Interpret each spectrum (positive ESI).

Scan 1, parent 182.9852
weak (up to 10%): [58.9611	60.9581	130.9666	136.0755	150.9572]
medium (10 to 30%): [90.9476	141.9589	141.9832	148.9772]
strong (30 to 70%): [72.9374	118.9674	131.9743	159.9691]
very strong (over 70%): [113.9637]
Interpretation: Reads as inorganic or metal-containing ion. (p = 0.80). Elutes at 5.5 min.

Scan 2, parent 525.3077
medium (10 to 30%): [86.0965 [C5H12N+]	171.1492 [C9H19N2O+]	199.1442 [C10H19N2O2+]	219.1492 [C13H19N2O+]	233.1648 [C14H21N2O+]	247.1440 [C14H19N2O2+]	279.1700 [C15H23N2O3+]	299.1389 [C17H19N2O3+]	327.1341 [C18H19N2O4+]]
strong (30 to 70%): [72.0810 [C4H10N+]	120.0808 [C8H10N+]	235.1442 [C13H19N2O2+]	263.1389 [C14H19N2O3+]]
very strong (over 70%): [136.0757 [C8H10NO+]]
Interpretation: Tentative composition C29H41N4O5+. (p = 0.51). Elutes at 5.5 min.

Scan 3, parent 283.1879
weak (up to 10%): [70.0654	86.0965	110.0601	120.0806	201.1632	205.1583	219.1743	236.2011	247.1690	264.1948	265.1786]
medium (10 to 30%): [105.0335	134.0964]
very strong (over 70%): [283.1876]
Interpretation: Mass differences fit H2O to 265.1786. Small ions: 134.0964 C9H12N+. Elutes at 5.5 min.

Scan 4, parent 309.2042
weak (up to 10%): [83.0334	95.0857 [C7H11+]	97.0653 [C6H9O+]	105.0698 [C8H9+]	130.1157	137.0588 [C8H9O2+]	143.8619	187.1450	223.8635	263.1993	290.2105]
medium (10 to 30%): [291.1957 [C18H27O3+ (H2O lost)]]
very strong (over 70%): [309.2044 [precursor]]
Interpretation: Tentative composition C18H29O4+. A better scan would help confirm this. (p = 0.72). Elutes at 5.5 min.

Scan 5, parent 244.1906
weak (up to 10%): [55.0547 [C4H7+]	154.0737]
medium (10 to 30%): [69.0701 [C5H9+]	95.0857 [C7H11+]	97.1014 [C7H13+]	116.0707 [C5H10NO2+]	180.1749 [C12H22N+ (CH2O2 + H2O lost)]	226.1183	227.1035]
strong (30 to 70%): [57.0340 [C3H5O+]	117.0545 [C5H9O3+]	226.1804 [C13H24NO2+ (H2O lost)]]
very strong (over 70%): [70.0654 [C4H8N+]	120.0807 [C8H10N+]]
Interpretation: C13H26NO3+; most likely C13H25NO3 as [M+H]+. No structure assigned. (p = 0.82). Elutes at 5.5 min.

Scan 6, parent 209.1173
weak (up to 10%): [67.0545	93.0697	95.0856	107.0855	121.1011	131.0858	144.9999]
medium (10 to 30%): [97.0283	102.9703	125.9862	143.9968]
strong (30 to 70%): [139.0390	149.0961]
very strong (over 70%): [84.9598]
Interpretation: Tentative composition C12H17O3+. Some main peaks are unassigned, so the spectrum may be mixed. Elutes at 5.5 min.

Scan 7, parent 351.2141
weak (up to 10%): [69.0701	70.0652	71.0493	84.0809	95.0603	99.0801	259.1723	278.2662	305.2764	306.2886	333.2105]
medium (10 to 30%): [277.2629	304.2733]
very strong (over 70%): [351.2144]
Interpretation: Small ions: 95.0603 C5H7N2+, 84.0809 C5H10N+, 71.0493 C4H7O+, 70.0652 C4H8N+, 69.0701 C5H9+. Elutes at 5.5 min.

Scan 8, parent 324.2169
weak (up to 10%): [70.0655 [C4H8N+]	72.0811 [C4H10N+]	123.0808	260.2005 [C17H26NO+ (CH2O2 + H2O lost)]	307.2098]
medium (10 to 30%): [107.0491 [C7H7O+]	278.2105 [C17H28NO2+ (CH2O2 lost)]	283.1880	288.1936	291.1175	292.1192]
strong (30 to 70%): [136.1120 [C9H14N+]	324.2171 [precursor]]
very strong (over 70%): [306.2057 [C18H28NO3+ (H2O lost)]]
Interpretation: C18H30NO4+; most likely C18H29NO4 as [M+H]+. No structure assigned. (p = 0.84). Elutes at 5.5 min.

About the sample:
Species: Escherichia coli
MS platform: Q Exactive
Preparation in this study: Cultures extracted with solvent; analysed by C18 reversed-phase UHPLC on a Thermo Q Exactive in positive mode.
Method: C18 RP-UHPLC positive, Q Exactive
Data set: cheese cultures - Jan 2018
